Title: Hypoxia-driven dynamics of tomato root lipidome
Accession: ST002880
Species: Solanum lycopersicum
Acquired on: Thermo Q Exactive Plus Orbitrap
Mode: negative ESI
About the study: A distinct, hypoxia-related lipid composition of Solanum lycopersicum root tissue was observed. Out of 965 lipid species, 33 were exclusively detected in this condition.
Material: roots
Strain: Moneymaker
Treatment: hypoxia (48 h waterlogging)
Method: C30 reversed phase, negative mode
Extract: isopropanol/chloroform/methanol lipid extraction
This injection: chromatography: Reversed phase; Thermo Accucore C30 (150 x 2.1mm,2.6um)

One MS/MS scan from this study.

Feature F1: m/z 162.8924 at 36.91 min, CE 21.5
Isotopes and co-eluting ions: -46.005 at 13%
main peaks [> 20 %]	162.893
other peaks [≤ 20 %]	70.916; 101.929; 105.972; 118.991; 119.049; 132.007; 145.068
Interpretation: Likely inorganic or metal-containing ion. This scan alone may not settle the call.
